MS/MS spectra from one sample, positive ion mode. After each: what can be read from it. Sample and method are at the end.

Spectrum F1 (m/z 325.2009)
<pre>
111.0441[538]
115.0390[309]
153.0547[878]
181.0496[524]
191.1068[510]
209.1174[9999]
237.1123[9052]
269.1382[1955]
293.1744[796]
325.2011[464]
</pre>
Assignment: Main product ions: 237.1123 C13H17O4+, 209.1174 C12H17O3+. C18H29O5+; most likely C18H28O5 as [M+H]+. No structure assigned. tR 606 s.

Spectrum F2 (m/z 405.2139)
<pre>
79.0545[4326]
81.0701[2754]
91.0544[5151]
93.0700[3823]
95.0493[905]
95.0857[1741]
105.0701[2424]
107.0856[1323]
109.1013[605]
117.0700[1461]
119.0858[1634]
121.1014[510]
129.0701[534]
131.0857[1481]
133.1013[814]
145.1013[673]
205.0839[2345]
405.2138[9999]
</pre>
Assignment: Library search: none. Tentative formulas, best first: C20H29N4O5+ 0.28; C19H33O9+ 0.09. Small ions: 93.0700 C7H9+, 91.0544 C7H7+, 79.0545 C6H7+. Often a marker: 91.0544 (benzyl or tropylium); isomers are possible. tR 612 s.

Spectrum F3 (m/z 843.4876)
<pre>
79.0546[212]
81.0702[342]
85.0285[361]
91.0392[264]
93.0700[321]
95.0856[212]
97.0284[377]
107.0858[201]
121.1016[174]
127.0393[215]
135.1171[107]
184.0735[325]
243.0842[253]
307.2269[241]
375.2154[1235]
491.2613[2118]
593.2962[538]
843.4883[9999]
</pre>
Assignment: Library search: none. No formula scored well. Small ions: 97.0284 C5H5O2+, 85.0285 C4H5O2+, 81.0702 C6H9+. tR 628 s.

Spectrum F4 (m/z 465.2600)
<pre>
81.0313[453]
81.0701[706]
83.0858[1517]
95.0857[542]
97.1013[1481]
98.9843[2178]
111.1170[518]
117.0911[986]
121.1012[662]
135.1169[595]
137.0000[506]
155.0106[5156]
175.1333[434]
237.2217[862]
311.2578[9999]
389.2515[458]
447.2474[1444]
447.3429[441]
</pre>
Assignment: Peaks explained: 311.2578 C19H35O3+, 155.0106 C3H8O5P+. Tentative composition C22H42O8P+. Class: Glycerophospholipids. tR 633 s.

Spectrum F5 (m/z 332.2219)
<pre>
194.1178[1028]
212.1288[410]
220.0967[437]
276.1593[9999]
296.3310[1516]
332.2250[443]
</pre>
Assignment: Tentative composition C20H30NO3+. This ion alone may not settle the call. tR 609 s.

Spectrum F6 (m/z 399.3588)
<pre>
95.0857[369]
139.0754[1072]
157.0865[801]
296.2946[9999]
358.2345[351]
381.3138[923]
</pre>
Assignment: Fragments: 296.2946 C19H38NO+, 157.0865 C8H13O3+, 139.0754 C8H11O2+. Likely pendecamaine, CCCCCCCCCCCCCCCC(=O)NCCC[N+](C)(C)CC(=O)[O-] or a close isomer (C23H46N2O3, [M+H]+). Class: Carboxylic acids and derivatives. tR 611 s.
Chance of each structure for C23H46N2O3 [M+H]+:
- pendecamaine, CCCCCCCCCCCCCCCC(=O)NCCC[N+](C)(C)CC(=O)[O-] (0.78)
- other (0.22)

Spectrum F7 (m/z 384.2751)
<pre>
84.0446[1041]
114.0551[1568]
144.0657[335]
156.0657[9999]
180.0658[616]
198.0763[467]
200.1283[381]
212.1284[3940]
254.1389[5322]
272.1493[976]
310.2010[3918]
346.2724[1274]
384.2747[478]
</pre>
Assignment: Fragments: 254.1389 C13H20NO4+, 212.1284 C11H18NO3+, 156.0657 C7H10NO3+. Tentative composition C21H38NO5+. tR 636 s.

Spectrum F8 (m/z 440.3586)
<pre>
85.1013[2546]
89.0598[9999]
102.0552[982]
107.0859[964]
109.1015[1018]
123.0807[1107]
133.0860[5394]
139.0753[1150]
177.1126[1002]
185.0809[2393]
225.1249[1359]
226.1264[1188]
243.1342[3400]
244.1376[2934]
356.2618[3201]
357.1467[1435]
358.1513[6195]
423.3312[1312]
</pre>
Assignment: Fragment formulas: 423.3312 C22H47O7+, 185.0809 C9H13O4+, 139.0753 C8H11O2+, 133.0860 C6H13O3+, 89.0598 C4H9O2+, 85.1013 C6H13+. Tentative composition C22H50NO7+. tR 622 s.
Chance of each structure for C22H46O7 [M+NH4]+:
- CCCCCCCCCCOCCOCCOCCOCCOCCOCCO (0.38)
- other (0.62)

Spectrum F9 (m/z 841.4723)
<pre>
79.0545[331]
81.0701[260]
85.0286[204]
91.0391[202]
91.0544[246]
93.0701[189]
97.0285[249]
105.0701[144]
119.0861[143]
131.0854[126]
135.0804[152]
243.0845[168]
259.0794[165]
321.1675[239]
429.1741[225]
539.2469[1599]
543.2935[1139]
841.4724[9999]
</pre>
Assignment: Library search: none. No formula scored well. Small ions: 97.0285 C5H5O2+, 81.0701 C6H9+, 79.0545 C6H7+. tR 623 s.

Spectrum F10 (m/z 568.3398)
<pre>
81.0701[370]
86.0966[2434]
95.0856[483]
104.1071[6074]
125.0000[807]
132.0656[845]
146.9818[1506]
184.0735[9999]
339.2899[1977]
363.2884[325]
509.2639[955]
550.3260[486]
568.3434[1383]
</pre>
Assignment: Assigned ions: 184.0735 C5H15NO4P+, 104.1071 C5H14NO+. Probably LPC 22:6, C30H50NO7P, as [M+H]+. tR 609 s.

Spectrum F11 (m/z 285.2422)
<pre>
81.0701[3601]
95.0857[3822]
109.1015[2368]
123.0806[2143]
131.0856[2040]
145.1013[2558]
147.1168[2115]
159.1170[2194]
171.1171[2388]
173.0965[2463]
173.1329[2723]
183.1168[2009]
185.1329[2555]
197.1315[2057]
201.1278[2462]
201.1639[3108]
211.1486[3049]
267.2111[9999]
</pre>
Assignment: Ion formula C17H33O3+; adduct and structure open. A better scan would help confirm this. tR 606 s.

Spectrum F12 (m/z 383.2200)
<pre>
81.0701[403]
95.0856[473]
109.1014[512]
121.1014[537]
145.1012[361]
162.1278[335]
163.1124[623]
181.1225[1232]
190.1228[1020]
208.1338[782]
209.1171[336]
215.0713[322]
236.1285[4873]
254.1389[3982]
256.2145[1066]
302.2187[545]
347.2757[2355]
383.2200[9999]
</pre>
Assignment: Ion formula C22H32NaO4+; adduct and structure open. A better scan would help confirm this. tR 637 s.

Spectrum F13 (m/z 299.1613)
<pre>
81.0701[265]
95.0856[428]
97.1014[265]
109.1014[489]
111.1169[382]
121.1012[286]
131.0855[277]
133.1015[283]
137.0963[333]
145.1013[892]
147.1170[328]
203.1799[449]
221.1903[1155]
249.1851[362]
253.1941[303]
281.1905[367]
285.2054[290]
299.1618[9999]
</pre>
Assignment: Tentative composition C17H24NaO3+. This ion alone may not settle the call. tR 615 s.

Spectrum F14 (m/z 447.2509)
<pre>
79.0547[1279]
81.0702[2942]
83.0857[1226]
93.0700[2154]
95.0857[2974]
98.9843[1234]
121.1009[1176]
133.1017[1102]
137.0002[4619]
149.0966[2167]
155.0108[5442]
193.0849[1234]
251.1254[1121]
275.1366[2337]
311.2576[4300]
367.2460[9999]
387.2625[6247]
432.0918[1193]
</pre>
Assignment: Tentative composition C22H40O7P+. A better scan would help confirm this. tR 606 s.

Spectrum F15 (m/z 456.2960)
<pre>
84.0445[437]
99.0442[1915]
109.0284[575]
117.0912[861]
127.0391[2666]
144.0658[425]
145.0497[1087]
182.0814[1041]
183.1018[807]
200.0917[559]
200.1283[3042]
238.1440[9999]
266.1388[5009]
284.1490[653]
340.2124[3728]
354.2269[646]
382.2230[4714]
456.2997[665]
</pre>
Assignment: Peaks explained: 266.1388 C14H20NO4+, 238.1440 C13H20NO3+. Tentative composition C24H42NO7+. tR 631 s.

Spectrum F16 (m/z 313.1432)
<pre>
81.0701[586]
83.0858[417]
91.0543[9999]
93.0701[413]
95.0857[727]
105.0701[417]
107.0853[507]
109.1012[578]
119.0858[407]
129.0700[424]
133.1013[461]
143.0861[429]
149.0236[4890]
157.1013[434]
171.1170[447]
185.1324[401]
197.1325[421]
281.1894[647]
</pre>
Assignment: Peaks explained: 149.0236 C8H5O3+, 109.1012 C8H13+, 107.0853 C8H11+, 95.0857 C7H11+, 91.0543 C7H7+, 81.0701 C6H9+. Likely Benzyl butyl phthalate, CCCCOC(=O)c1ccccc1C(=O)OCc1ccccc1 or a close isomer (C19H20O4, [M+H]+). Class: Benzene and substituted derivatives. tR 632 s.
Chance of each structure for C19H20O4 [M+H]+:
- Benzyl butyl phthalate, CCCCOC(=O)c1ccccc1C(=O)OCc1ccccc1 (0.87)
- other (0.13)

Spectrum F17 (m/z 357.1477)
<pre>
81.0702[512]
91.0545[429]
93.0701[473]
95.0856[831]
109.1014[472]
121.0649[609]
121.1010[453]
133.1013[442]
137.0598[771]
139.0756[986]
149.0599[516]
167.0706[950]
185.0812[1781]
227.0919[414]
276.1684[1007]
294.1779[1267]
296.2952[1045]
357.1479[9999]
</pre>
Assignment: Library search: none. No formula scored well. Small ions: 121.0649 C8H9O+, 95.0856 C7H11+, 81.0702 C6H9+. tR 625 s.

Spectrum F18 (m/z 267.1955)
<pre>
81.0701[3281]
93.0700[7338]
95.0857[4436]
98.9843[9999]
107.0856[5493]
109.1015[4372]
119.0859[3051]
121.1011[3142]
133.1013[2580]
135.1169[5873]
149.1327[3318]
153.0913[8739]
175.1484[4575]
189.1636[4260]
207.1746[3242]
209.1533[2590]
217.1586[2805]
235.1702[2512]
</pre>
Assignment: Assigned ions: 153.0913 C9H13O2+, 135.1169 C10H15+, 107.0856 C8H11+, 93.0700 C7H9+. Ion formula C16H27O3+; adduct and structure open. tR 624 s.
Chance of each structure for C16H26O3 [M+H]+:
- COC(=O)C=C(C)CCC=C(C)CCC1OC1(C)C (0.16)
- other (0.84)

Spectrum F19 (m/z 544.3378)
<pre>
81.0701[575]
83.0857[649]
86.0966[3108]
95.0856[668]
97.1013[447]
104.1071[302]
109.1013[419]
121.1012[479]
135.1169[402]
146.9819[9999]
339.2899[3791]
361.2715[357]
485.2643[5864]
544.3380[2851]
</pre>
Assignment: Main product ions: 485.2643 C23H43NaO7P+, 146.9819 C2H5NaO4P+. Probably LPC 18:1, C26H52NO7P, as [M+Na]+. tR 615 s.

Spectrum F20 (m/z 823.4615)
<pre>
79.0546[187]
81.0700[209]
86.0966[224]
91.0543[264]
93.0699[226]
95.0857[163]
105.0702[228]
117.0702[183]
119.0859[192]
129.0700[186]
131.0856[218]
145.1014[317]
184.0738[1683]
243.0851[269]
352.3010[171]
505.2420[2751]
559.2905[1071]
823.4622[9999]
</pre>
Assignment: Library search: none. No formula scored well. Small ions: 145.1014 C11H13+, 105.0702 C8H9+, 91.0543 C7H7+. tR 629 s.

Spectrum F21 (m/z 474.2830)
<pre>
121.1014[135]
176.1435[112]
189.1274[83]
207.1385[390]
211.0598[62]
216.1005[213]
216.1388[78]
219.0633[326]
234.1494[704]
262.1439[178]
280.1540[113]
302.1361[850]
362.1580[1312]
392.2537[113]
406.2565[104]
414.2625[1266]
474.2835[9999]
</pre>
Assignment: Peaks explained: 362.1580 C17H25NNaO6+, 302.1361 C15H21NNaO4+. C25H41NNaO6+; most likely C25H41NO6 as [M+Na]+. No structure assigned. tR 637 s.

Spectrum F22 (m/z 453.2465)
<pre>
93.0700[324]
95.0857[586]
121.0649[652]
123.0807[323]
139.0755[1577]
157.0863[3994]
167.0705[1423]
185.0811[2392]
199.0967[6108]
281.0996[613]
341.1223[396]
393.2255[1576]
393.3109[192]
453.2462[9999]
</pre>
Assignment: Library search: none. Tentative formulas, best first: C22H38NaO8+ 0.10. Losses from the precursor: C2H4O2 to 393.2255. Small ions: 157.0863 C8H13O3+, 121.0649 C8H9O+, 95.0857 C7H11+. tR 634 s.

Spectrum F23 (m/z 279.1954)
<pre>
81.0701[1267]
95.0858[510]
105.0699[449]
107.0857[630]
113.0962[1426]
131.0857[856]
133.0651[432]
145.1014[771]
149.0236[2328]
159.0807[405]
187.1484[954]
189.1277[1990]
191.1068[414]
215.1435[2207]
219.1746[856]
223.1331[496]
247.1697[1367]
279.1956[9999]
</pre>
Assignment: Assigned ions: 247.1697 C16H23O2+, 215.1435 C15H19O+, 189.1277 C13H17O+, 113.0962 C7H13O+. Ion formula C17H27O3+; adduct and structure open. tR 611 s.

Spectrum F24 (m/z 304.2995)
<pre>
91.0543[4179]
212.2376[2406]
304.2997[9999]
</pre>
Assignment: Fragment formulas: 212.2376 C14H30N+, 91.0543 C7H7+. [M]+ of C21H38N: Benzododecinium, CCCCCCCCCCCC[N+](C)(C)Cc1ccccc1, or an isomer much like it. Class: Benzene and substituted derivatives. tR 606 s.
Chance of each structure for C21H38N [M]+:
- Benzododecinium, CCCCCCCCCCCC[N+](C)(C)Cc1ccccc1 (0.97)
- other (0.03)

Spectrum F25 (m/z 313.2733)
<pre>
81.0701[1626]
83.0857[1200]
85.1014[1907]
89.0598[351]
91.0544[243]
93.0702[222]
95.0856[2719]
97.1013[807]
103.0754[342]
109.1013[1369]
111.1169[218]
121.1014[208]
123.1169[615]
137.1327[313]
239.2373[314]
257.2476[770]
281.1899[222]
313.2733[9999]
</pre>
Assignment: Peaks explained: 109.1013 C8H13+, 95.0856 C7H11+, 85.1014 C6H13+, 81.0701 C6H9+. Tentatively the lipid MG 16:0 (C19H38O4, [M+H-H2O]+). tR 638 s.

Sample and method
Organism: Pseudo-nitzschia delicatissima
MS platform: Q-Exactive
Material: culture dissolved organic matter
Extract: unfiltered
Title: Pseudonitzschia Metabolomes
Keywords: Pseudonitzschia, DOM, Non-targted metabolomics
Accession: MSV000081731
